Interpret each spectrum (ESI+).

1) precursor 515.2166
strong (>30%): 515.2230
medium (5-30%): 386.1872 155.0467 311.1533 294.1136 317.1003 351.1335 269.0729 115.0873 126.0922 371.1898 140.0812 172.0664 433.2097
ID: Low-mass fragments fit 115.0873 C5H11N2O+. No confident formula. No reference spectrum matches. It comes off at 2.8 min.

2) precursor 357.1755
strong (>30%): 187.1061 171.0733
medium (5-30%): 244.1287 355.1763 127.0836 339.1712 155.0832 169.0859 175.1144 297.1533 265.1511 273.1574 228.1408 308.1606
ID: Precursor loses C2H4O2 to 297.1533. No confident formula. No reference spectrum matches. It comes off at 2.9 min.

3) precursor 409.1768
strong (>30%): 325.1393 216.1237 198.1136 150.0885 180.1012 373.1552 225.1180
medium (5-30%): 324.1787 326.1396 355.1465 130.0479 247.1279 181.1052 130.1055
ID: Precursor loses 2 H2O to 373.1552, 3 H2O to 355.1465. No confident formula. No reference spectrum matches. It comes off at 2.9 min.

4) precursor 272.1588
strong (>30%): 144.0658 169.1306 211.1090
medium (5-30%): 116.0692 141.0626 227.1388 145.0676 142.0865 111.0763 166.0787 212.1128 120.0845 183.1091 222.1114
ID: Precursor loses CH3NO to 227.1388. Low-mass fragments fit 116.0692 C5H10NO2+. No confident formula. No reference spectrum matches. It comes off at 3.2 min.

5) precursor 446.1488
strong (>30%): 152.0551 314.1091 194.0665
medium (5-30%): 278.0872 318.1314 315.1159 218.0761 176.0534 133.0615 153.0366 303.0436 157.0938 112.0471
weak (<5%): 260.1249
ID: Precursor loses C5H8O4 to 314.1091. No confident formula. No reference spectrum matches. It comes off at 3.3 min.

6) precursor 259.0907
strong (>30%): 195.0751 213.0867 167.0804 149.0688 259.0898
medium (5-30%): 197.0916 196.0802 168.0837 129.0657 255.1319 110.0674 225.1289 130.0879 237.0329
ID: Precursor loses CH2O2 to 213.0867, CH2O2 + H2O to 195.0751. Ion C10H15N2O6+, likely [M+H]+ of C10H14N2O6; structure open. A better scan would help confirm this. Estimated probability 0.72. It comes off at 3.5 min.

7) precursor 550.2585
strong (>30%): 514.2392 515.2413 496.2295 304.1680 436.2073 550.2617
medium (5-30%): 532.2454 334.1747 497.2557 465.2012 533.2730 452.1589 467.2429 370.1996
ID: Precursor loses H2O to 532.2454, 2 H2O to 514.2392, 3 H2O to 496.2295. Ranked ion formulas (unconfirmed): C27H40N3O7S+ (score 0.19, explains 88%). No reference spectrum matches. It comes off at 3.6 min.

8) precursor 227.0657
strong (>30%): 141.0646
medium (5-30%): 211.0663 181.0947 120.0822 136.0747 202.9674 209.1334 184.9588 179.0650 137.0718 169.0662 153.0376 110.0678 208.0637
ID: Precursor loses C3H2O3 to 141.0646. Ranked ion formulas (unconfirmed): C9H11N2O5+ (score 0.15, explains 38%). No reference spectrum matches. It comes off at 3.7 min.

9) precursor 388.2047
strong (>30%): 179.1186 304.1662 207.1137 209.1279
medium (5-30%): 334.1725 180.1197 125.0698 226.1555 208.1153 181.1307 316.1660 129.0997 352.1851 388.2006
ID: Precursor loses 2 H2O to 352.1851, 3 H2O to 334.1725. No confident formula. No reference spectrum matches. It comes off at 3.8 min.

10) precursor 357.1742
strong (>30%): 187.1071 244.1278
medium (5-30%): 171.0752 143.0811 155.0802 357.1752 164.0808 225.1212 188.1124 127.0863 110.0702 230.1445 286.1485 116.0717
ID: Low-mass fragments fit 116.0717 C5H10NO2+. No confident formula. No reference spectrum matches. It comes off at 4.0 min.

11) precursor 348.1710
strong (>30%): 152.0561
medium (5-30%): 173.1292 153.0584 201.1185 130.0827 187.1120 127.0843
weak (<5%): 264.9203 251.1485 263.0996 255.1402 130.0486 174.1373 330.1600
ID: No confident formula. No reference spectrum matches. It comes off at 4.1 min.

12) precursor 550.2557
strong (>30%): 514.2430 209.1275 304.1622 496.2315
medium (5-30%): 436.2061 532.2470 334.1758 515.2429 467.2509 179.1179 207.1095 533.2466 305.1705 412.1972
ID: Precursor loses H2O to 532.2470. No confident formula. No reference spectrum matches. It comes off at 4.1 min.

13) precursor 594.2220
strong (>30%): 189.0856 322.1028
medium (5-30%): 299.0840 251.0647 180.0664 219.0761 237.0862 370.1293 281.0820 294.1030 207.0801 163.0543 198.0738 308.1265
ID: Ranked ion formulas (unconfirmed): C28H37ClN3O9+ (score 0.09, explains 100%). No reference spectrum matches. It comes off at 4.1 min.

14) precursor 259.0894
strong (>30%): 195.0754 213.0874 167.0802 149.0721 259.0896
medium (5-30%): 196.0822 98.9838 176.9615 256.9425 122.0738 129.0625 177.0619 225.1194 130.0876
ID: Ion formula probably C10H15N2O6+. A better scan would help confirm this. Estimated probability 0.70. It comes off at 4.2 min.

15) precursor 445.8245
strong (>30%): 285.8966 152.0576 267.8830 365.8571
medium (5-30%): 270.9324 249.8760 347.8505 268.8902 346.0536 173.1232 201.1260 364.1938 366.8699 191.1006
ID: Precursor loses HPO3 to 365.8571, H3PO4 to 347.8505. No confident formula. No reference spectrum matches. It comes off at 4.2 min.

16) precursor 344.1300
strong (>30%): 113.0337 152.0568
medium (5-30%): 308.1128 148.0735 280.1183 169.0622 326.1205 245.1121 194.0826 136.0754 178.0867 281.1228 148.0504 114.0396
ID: Precursor loses H2O to 326.1205. Ion formula probably C15H22NO8+. A better scan would help confirm this. Estimated probability 0.73. It comes off at 4.2 min.

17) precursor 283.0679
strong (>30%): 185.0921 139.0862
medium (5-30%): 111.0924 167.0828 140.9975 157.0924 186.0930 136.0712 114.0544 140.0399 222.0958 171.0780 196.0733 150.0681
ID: Precursor loses H3PO4 to 185.0921. Low-mass fragments fit 111.0924 C6H11N2+. No confident formula. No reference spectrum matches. It comes off at 4.6 min.

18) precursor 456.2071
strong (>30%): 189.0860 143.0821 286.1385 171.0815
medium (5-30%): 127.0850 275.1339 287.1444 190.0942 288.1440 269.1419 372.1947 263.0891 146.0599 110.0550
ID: No confident formula. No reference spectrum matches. It comes off at 4.9 min.

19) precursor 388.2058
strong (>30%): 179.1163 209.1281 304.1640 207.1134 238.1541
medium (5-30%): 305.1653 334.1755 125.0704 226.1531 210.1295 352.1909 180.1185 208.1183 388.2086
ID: Precursor loses 3 H2O to 334.1755, C6H10O5 to 226.1531. No confident formula. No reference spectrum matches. It comes off at 4.9 min.

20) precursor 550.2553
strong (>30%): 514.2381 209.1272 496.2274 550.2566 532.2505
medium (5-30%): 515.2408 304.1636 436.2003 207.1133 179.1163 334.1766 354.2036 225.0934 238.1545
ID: Precursor loses 2 H2O to 514.2381, 3 H2O to 496.2274. No confident formula. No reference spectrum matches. It comes off at 5.2 min.

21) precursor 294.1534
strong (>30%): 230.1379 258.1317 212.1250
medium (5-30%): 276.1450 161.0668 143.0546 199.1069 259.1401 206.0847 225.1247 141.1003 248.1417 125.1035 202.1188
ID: Precursor loses H2O to 276.1450, 2 H2O to 258.1317, CH2O2 + H2O to 230.1379. Ion C12H24NO7+, likely [M+H]+ of C12H23NO7; structure open. A better scan would help confirm this. Estimated probability 0.76. It comes off at 5.8 min.

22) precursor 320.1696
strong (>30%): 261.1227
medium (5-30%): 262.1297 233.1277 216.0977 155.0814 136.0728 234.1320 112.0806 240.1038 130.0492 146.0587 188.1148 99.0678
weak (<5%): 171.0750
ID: Main product ions: 262.1297 C12H16N5O2+, 261.1227 C14H17N2O3+. Ion formula probably C15H22N5O3+. Estimated probability 0.57. It comes off at 6.1 min.
Structure candidates for C15H21N5O3 [M+H]+, most likely first: 38% N=C(N)NCCCC1NC(=O)C(Cc2ccc(O)cc2)NC1=O; 62% something else

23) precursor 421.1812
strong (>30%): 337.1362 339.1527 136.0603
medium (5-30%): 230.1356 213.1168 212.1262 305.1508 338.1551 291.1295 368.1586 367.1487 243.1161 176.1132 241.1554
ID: Precursor loses 3 H2O to 367.1487. No confident formula. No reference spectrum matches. It comes off at 6.4 min.

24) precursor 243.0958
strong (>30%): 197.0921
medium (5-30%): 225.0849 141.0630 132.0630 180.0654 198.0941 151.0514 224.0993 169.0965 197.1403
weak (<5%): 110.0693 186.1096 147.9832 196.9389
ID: Precursor loses H2O to 225.0849, CH2O2 to 197.0921. Ranked ion formulas (unconfirmed): C10H15N2O5+ (score 0.49, explains 46%). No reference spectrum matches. It comes off at 6.4 min.

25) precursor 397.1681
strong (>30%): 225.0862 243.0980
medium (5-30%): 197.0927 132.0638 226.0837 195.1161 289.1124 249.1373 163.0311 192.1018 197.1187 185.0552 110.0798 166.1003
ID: Low-mass fragments fit 132.0638 C5H10NO3+. No confident formula. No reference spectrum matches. It comes off at 6.6 min.

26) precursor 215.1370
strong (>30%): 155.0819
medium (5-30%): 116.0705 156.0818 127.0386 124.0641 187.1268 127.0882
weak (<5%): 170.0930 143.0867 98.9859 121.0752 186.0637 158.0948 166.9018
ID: Low-mass fragments fit 116.0705 C5H10NO2+. Ranked ion formulas (unconfirmed): C10H19N2O3+ (score 0.18, explains 67%). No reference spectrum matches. It comes off at 6.6 min.

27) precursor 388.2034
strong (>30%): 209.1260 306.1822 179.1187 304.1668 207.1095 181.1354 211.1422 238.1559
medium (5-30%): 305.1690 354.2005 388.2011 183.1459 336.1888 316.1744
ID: Ranked ion formulas (unconfirmed): C17H30N3O7+ (score 0.09, explains 87%). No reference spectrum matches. It comes off at 6.7 min.

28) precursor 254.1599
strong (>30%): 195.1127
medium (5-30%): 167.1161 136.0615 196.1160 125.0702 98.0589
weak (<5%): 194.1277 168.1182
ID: Fragment formulas: 195.1127 C10H15N2O2+, 136.0615 C5H6N5+, 125.0702 C6H9N2O+, 98.0589 C5H8NO+. [M+H]+ of C11H19N5O2; a weak lead is Verpacamide A, NC(N)=NCCCC1NC(=O)C2CCCN2C1=O or something close to it. Estimated probability 0.59. It comes off at 7.2 min.
Structure candidates for C11H19N5O2 [M+H]+, most likely first: 59% Verpacamide A, NC(N)=NCCCC1NC(=O)C2CCCN2C1=O; 41% something else

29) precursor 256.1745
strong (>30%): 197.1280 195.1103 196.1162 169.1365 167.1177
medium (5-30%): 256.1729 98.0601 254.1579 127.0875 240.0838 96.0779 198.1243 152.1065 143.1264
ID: Ion formula probably C11H22N5O2+. A better scan would help confirm this. Estimated probability 0.61. It comes off at 7.7 min.

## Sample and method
Study organism: Colostethus panamansis
Acquired on: maXis
Extract: ethyl acetate
Setting: ventral skin
Medium: R2A broth
Title: 3D molecular cartography of the Panamanian rocket frog Colostethus panamansis (Dendrobatidae)
Tags: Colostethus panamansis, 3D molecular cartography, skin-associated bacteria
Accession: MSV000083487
